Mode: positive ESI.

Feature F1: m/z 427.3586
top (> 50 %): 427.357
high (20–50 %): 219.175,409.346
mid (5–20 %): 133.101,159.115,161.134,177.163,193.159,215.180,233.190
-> Precursor loses H2O to 409.346. Peaks explained: 409.346 C29H45O+, 219.175 C15H23O+, 193.159 C13H21O+. C29H47O2+; most likely C29H46O2 as [M+H]+. No structure assigned. Class: Prenol lipids. Retention 408 s.

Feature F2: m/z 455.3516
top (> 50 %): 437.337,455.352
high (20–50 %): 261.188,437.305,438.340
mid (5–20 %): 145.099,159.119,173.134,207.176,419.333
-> Precursor loses 2 H2O to 419.333. Fragments: 419.333 C30H43O+, 207.176 C14H23O+, 173.134 C13H17+. Ion formula C30H47O3+; adduct and structure open. Retention 408 s.

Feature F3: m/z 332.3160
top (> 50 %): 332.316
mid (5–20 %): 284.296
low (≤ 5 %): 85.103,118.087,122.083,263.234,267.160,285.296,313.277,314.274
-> Fragment formulas: 284.296 C18H38NO+, 118.087 C5H12NO2+. Ion formula probably C19H42NO3+. Retention 409 s.

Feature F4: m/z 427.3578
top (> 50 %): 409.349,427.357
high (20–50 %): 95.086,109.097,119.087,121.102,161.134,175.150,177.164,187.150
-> Precursor loses H2O to 409.349. Fragments: 409.349 C29H45O+, 177.164 C13H21+, 161.134 C12H17+, 121.102 C9H13+, 119.087 C9H11+, 95.086 C7H11+. Ion formula C29H47O2+; adduct and structure open. Retention 409 s.

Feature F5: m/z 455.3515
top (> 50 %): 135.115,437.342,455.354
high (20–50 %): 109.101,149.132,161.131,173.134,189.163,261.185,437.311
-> Precursor loses H2O to 437.342. Small ions: 173.134 C13H17+, 109.101 C8H13+. Retention 409 s.

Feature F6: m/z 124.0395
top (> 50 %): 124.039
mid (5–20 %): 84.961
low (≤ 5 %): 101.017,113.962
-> Ion formula probably C6H6NO2+. Retention 410 s.

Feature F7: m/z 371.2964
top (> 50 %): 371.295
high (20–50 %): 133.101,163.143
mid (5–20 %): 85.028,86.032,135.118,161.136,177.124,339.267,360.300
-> Ion formula probably C25H39O2+. This scan alone may not settle the call. Some main peaks are unassigned, so the spectrum may be mixed. Retention 411 s.

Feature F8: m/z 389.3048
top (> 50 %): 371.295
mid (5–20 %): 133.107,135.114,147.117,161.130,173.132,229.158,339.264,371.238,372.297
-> Precursor loses H2O to 371.295. C25H41O3+; most likely C25H40O3 as [M+H]+. No structure assigned. Class: Steroids and steroid derivatives. Retention 411 s.

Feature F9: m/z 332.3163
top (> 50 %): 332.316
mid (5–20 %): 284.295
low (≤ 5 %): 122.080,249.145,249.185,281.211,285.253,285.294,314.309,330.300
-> Ion formula probably C19H42NO3+. This scan alone may not settle the call. Retention 411 s.

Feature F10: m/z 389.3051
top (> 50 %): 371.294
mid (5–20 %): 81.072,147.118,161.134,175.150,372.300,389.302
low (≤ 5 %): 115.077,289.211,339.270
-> Precursor loses H2O to 371.294. C25H41O3+; most likely C25H40O3 as [M+H]+. No structure assigned. This scan alone may not settle the call. Retention 412 s.

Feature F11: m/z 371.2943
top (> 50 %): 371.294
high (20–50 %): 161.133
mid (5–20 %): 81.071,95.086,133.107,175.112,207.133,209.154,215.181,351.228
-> Ion formula C25H39O2+; adduct and structure open. Retention 412 s.

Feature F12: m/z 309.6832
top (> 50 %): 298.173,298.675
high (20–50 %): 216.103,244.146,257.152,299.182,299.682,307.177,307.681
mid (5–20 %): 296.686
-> Unknown. Retention 416 s.

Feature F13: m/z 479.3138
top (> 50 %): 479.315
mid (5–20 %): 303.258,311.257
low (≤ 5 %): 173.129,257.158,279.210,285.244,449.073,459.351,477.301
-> Ion formula C29H44NaO4+; adduct and structure open. Another ion of the same compound would help confirm this. Retention 417 s.

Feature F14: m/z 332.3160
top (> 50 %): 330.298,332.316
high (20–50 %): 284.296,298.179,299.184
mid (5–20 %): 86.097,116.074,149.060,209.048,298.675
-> Fragment formulas: 284.296 C18H38NO+, 86.097 C5H12N+. Ion formula probably C19H42NO3+. Retention 417 s.

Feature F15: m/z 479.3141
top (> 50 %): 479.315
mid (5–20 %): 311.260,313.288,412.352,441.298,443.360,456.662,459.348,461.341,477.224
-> Ion formula C29H44NaO4+; adduct and structure open. Another ion of the same compound would help confirm this. Retention 418 s.

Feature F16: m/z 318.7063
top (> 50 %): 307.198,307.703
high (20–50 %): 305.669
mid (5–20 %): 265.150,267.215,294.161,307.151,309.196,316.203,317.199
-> Unknown. Retention 421 s.

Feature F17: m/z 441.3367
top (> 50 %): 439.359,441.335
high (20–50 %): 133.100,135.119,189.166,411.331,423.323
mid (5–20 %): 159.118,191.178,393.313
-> Ion formula probably C29H45O3+. Retention 422 s.

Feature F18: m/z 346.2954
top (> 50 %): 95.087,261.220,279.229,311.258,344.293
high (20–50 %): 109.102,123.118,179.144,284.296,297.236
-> Precursor loses H2O + NH3 to 311.258. Ion formula C19H40NO4+; adduct and structure open. Retention 423 s.

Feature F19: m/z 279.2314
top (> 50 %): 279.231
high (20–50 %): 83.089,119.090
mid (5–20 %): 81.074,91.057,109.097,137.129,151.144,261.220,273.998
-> Precursor loses H2O to 261.220. Ion formula C18H31O2+; adduct and structure open. Some main peaks are unassigned, so the spectrum may be mixed. Retention 423 s.

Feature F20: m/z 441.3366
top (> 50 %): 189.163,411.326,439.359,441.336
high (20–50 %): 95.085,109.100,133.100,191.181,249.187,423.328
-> Precursor loses H2O to 423.328, CH2O to 411.326. Fragments: 423.328 C29H43O2+, 411.326 C28H43O2+, 249.187 C16H25O2+, 189.163 C14H21+, 109.100 C8H13+, 95.085 C7H11+. Ion formula C29H45O3+; adduct and structure open. Retention 423 s.

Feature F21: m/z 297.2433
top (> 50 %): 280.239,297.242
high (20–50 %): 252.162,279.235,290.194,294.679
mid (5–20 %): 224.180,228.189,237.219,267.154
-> Ion formula C18H33O3+; adduct and structure open. Some main peaks are unassigned, so the spectrum may be mixed. Retention 424 s.

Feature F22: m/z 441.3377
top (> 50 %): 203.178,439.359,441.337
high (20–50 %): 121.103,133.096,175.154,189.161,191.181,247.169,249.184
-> Ion formula C29H45O3+; adduct and structure open. Some main peaks are unassigned, so the spectrum may be mixed. Retention 425 s.

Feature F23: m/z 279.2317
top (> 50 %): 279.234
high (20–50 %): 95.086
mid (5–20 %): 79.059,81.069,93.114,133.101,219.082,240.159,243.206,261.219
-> Ion formula C18H31O2+; adduct and structure open. Retention 426 s.

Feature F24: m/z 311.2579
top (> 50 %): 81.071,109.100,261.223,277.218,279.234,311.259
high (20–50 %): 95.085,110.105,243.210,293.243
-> Ion formula C19H35O3+; adduct and structure open. Retention 426 s.

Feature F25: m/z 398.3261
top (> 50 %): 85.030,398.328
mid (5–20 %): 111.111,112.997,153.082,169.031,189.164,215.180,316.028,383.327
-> Ion formula probably C23H44NO4+. Class: Fatty Acyls. Retention 429 s.

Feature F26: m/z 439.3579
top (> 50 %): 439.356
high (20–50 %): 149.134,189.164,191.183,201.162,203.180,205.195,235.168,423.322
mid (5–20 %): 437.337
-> Ion formula C30H47O2+; adduct and structure open. Retention 429 s.

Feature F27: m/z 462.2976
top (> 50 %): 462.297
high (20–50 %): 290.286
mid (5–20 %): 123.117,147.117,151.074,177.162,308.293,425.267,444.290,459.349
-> Ion formula probably C23H45NO6P+. This scan alone may not settle the call. Retention 429 s.

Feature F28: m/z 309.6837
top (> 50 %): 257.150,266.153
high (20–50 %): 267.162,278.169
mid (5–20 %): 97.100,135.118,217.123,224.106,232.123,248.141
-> Small ions: 97.100 C7H13+. Retention 433 s.

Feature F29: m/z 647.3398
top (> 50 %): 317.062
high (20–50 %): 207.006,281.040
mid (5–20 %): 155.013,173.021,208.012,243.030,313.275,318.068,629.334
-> Ranked ion formulas (unconfirmed): C28H56O14P+, score 0.17. Retention 433 s.

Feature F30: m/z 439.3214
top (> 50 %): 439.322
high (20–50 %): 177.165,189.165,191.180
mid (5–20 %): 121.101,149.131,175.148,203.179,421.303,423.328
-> Ion formula probably C29H43O3+. Retention 434 s.

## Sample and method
Species: Mus musculus
Acquired on: Bruker impact HD (Q-TOF)
Preparation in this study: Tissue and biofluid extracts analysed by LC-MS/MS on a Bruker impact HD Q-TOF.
Treatment: poly(I:C) (maternal immune stimulation)
Time: embryonic day 17.5
Project: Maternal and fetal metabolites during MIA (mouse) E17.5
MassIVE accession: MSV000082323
